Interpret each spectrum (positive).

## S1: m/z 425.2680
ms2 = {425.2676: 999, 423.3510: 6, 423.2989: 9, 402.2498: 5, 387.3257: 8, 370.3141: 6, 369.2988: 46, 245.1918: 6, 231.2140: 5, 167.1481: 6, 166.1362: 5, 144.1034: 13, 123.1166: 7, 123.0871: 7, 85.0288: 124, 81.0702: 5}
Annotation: A weak lead: LPA 17:0, C20H41O7P, [M+H]+. This scan alone may not settle the call. RT 542 s.
Annotated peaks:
m/z 81.0702 C6H9+
m/z 85.0288 C4H5O2+
m/z 123.1166 C9H15+
m/z 231.2140 C17H27+ (loss of C3H15O7P)
m/z 245.1918 C17H25O+ (loss of C3H17O6P)
m/z 425.2676 precursor

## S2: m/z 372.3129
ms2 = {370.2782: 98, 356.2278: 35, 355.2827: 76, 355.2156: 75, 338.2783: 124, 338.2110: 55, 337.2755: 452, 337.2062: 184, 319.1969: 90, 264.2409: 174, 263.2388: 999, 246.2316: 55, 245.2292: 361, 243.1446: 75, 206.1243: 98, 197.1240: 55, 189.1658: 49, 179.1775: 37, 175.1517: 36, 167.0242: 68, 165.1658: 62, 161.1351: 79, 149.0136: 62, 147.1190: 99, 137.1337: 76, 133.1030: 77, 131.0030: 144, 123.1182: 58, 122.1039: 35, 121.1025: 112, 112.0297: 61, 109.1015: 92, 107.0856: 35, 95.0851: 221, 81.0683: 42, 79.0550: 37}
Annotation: C21H42NO4+; most likely C21H38O4 as [M+NH4]+. No structure assigned. RT 542 s.
Annotated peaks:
m/z 95.0851 C7H11+
m/z 109.1015 C8H13+
m/z 121.1025 C9H13+
m/z 123.1182 C9H15+
m/z 133.1030 C10H13+
m/z 137.1337 C10H17+
m/z 147.1190 C11H15+
m/z 161.1351 C12H17+
m/z 165.1658 C12H21+
m/z 189.1658 C14H21+ (loss of C7H21NO4)
m/z 245.2292 C18H29+ (loss of C3H13NO4)
m/z 263.2388 C18H31O+ (loss of C3H11NO3)
m/z 337.2755 C21H37O3+ (loss of H2O + NH3)

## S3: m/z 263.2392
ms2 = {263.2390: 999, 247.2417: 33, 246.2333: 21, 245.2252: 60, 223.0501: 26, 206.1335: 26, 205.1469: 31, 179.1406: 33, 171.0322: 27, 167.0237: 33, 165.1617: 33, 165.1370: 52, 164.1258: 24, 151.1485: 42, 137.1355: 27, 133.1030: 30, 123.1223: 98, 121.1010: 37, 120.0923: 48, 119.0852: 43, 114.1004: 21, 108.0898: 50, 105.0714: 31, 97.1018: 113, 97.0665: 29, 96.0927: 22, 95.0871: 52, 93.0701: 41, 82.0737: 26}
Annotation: Tentative composition C18H31O+. Possibly formed in the source. RT 543 s.

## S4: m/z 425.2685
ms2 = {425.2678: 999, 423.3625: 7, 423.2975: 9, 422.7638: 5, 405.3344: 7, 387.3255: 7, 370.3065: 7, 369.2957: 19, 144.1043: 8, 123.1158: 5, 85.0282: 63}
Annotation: Tentative composition C20H42O7P+. This scan alone may not settle the call. RT 543 s.

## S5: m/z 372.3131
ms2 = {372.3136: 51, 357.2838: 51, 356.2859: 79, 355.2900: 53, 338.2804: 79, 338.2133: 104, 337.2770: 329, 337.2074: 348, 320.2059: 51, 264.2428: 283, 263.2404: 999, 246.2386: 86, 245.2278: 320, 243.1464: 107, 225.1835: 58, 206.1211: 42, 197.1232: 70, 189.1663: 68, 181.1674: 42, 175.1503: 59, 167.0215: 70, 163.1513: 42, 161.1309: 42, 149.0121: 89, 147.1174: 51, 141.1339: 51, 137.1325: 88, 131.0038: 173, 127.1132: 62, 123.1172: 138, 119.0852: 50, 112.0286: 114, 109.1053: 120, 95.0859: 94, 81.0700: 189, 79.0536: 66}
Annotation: C21H42NO4+; most likely C21H38O4 as [M+NH4]+. No structure assigned. RT 543 s.
Annotated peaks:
m/z 79.0536 C6H7+
m/z 81.0700 C6H9+
m/z 95.0859 C7H11+
m/z 119.0852 C9H11+
m/z 123.1172 C9H15+
m/z 127.1132 C8H15O+
m/z 137.1325 C10H17+
m/z 147.1174 C11H15+
m/z 163.1513 C12H19+
m/z 175.1503 C13H19+ (loss of C8H23NO4)
m/z 189.1663 C14H21+ (loss of C7H21NO4)
m/z 245.2278 C18H29+ (loss of C3H13NO4)
m/z 263.2404 C18H31O+ (loss of C3H11NO3)
m/z 337.2770 C21H37O3+ (loss of H2O + NH3)
m/z 355.2900 C21H39O4+ (loss of NH3)
m/z 356.2859 C20H38NO4+ (loss of CH4)
m/z 372.3136 precursor

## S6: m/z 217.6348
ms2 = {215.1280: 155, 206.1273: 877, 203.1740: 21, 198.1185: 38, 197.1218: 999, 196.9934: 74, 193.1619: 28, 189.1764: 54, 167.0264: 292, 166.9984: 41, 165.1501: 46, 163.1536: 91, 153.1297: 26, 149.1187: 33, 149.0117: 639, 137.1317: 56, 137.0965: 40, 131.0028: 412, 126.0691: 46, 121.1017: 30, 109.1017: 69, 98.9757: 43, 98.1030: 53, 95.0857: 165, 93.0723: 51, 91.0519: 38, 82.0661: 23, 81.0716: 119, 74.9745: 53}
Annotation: No annotation. RT 546 s.

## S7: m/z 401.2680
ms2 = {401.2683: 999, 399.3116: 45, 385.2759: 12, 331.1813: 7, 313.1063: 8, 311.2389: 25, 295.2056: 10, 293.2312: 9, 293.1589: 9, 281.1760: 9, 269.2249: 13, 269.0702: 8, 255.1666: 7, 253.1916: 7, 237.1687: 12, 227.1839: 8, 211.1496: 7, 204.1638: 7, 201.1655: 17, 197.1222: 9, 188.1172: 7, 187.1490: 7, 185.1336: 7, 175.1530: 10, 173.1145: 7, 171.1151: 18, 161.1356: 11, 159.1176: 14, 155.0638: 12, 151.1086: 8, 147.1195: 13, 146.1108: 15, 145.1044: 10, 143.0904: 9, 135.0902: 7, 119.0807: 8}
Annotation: Tentative composition C23H38NaO4+. This scan alone may not settle the call. RT 546 s.

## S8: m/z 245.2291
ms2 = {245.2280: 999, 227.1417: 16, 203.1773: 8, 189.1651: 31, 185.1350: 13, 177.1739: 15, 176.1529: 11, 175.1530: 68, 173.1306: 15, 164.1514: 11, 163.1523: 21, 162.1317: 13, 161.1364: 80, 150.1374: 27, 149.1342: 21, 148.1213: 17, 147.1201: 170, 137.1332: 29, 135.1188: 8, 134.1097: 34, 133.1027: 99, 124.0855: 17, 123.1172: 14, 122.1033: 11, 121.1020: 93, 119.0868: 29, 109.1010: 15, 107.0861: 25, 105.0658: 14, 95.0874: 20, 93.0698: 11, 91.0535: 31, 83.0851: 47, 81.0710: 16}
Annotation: The ion is C18H29+. RT 548 s.
Annotated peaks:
m/z 81.0710 C6H9+ (loss of C12H20)
m/z 83.0851 C6H11+ (loss of C12H18)
m/z 91.0535 C7H7+ (loss of C11H22)
m/z 93.0698 C7H9+ (loss of C11H20)
m/z 95.0874 C7H11+ (loss of C11H18)
m/z 107.0861 C8H11+ (loss of C10H18)
m/z 109.1010 C8H13+ (loss of C10H16)
m/z 119.0868 C9H11+ (loss of C9H18)
m/z 121.1020 C9H13+ (loss of C9H16)
m/z 123.1172 C9H15+ (loss of C9H14)
m/z 133.1027 C10H13+ (loss of C8H16)
m/z 135.1188 C10H15+ (loss of C8H14)
m/z 137.1332 C10H17+ (loss of C8H12)
m/z 149.1342 C11H17+ (loss of C7H12)
m/z 189.1651 C14H21+ (loss of C4H8)
m/z 245.2280 precursor
Candidates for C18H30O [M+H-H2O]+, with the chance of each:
0.44 octadeca-7,9,12,15-tetraen-6-ol, CCC=CCC=CCC=CC=CC(O)CCCCC
0.06 octadeca-3,6,10,12-tetraen-9-ol, CCC=CCC=CCC(O)C=CC=CCCCCC
0.04 octadeca-4,6,9,12-tetraen-3-ol, CCCCCC=CCC=CCC=CC=CC(O)CC
0.46 not listed

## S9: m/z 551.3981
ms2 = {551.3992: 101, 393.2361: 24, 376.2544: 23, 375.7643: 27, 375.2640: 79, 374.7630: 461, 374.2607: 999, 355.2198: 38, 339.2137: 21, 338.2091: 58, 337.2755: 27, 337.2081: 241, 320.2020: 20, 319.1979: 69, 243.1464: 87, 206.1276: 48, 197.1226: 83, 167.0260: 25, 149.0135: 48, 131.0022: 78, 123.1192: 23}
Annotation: Tentative composition C31H56N2O4P+. Another ion of the same compound would help confirm this. RT 548 s.
Annotated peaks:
m/z 149.0135 C3H6N2O3P+
m/z 243.1464 C8H24N2O4P+

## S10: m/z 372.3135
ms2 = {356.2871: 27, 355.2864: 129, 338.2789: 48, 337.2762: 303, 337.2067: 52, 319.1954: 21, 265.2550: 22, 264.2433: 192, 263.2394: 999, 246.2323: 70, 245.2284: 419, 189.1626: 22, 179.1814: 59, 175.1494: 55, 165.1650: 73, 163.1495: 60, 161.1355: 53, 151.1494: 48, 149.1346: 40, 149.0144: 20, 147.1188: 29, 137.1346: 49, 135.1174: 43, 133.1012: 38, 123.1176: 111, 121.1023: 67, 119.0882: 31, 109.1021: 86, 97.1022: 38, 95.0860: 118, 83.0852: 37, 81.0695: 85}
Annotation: C21H42NO4+; most likely C21H38O4 as [M+NH4]+. No structure assigned. RT 549 s.
Annotated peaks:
m/z 81.0695 C6H9+
m/z 95.0860 C7H11+
m/z 109.1021 C8H13+
m/z 121.1023 C9H13+
m/z 123.1176 C9H15+
m/z 135.1174 C10H15+
m/z 137.1346 C10H17+
m/z 151.1494 C11H19+
m/z 161.1355 C12H17+
m/z 163.1495 C12H19+
m/z 165.1650 C12H21+
m/z 175.1494 C13H19+ (loss of C8H23NO4)
m/z 179.1814 C13H23+ (loss of C8H19NO4)
m/z 245.2284 C18H29+ (loss of C3H13NO4)
m/z 263.2394 C18H31O+ (loss of C3H11NO3)
m/z 337.2762 C21H37O3+ (loss of H2O + NH3)
m/z 355.2864 C21H39O4+ (loss of NH3)

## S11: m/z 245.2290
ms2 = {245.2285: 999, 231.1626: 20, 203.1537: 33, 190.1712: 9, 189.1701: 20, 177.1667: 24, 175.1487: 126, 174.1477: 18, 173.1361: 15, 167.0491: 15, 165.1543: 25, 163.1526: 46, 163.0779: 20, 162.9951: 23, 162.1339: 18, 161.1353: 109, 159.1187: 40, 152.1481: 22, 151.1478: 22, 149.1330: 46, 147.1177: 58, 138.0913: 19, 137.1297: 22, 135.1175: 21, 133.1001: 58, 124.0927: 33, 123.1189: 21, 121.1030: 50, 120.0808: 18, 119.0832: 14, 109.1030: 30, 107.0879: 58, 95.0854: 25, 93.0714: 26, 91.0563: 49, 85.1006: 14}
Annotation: Losses from the precursor: C5H8 to 177.1667. Formula candidates: C18H29+ 0.61. Under C18H29+: assigned ions: 177.1667 C13H21+, 175.1487 C13H19+, 161.1353 C12H17+, 159.1187 C12H15+, 151.1478 C11H19+, 149.1330 C11H17+, 147.1177 C11H15+, 135.1175 C10H15+, 123.1189 C9H15+, 121.1030 C9H13+, 109.1030 C8H13+, 107.0879 C8H11+, 95.0854 C7H11+, 93.0714 C7H9+, 91.0563 C7H7+, 85.1006 C6H13+. RT 550 s.

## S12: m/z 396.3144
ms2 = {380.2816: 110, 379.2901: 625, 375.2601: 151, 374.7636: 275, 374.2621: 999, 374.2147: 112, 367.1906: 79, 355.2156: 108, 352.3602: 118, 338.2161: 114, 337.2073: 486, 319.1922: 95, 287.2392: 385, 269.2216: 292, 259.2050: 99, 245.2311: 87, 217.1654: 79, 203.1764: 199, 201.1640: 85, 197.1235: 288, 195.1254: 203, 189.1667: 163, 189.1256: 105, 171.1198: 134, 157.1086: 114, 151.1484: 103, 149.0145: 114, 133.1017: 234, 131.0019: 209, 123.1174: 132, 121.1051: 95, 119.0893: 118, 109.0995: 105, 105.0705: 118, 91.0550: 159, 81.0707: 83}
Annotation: Tentative composition C23H42NO4+. This scan alone may not settle the call. Some main peaks are unassigned, so the spectrum may be mixed. RT 552 s.

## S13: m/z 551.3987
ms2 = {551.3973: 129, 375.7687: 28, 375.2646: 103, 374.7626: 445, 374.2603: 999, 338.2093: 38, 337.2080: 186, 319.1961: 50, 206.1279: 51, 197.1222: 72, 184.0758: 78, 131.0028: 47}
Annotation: Tentative composition C31H56N2O4P+. Another ion of the same compound would help confirm this. RT 553 s.

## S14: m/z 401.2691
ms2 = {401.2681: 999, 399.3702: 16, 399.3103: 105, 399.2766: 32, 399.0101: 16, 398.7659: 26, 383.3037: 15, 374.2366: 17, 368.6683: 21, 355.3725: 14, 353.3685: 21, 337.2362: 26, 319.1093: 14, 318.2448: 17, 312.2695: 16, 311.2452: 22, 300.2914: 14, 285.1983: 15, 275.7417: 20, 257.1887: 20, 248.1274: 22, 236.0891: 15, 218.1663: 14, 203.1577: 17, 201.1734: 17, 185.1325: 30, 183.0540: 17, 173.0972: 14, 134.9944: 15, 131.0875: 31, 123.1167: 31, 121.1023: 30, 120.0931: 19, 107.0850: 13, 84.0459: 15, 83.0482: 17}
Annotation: Tentative composition C23H38NaO4+. This scan alone may not settle the call. RT 553 s.

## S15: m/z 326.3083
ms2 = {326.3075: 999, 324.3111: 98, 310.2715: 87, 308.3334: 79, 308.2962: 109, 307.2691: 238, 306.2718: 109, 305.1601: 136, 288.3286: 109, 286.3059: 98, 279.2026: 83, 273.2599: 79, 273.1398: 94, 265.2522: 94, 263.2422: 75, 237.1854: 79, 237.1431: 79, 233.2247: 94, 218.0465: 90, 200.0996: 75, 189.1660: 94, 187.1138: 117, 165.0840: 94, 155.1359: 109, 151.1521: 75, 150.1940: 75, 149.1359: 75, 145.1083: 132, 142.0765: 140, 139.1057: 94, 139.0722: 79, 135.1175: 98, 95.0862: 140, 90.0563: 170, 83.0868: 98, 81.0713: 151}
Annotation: Tentative composition C20H40NO2+. RT 553 s.

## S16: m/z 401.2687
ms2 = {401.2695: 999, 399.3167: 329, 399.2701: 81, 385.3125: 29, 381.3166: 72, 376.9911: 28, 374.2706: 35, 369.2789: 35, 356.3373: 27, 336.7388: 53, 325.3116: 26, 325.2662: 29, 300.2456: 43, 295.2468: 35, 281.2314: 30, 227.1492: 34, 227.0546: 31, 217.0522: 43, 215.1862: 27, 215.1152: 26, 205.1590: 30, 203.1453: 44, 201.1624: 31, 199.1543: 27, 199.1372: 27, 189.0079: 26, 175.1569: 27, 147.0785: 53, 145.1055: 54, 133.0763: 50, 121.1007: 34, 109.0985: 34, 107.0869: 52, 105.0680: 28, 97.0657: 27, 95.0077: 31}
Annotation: Tentative composition C23H38NaO4+. This scan alone may not settle the call. RT 555 s.

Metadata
Organism: Mus musculus
MS platform: maXis
Genotype: Cd8a knockout
Strain: C57Bl/6
Health: NASH, HCC, CD8KO
Material: feces
Method: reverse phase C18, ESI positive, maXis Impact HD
Time: 11 months
Extract: ethanol-water (9:1)
Treatment: high-fat diet
Antibiotics: none
Dataset: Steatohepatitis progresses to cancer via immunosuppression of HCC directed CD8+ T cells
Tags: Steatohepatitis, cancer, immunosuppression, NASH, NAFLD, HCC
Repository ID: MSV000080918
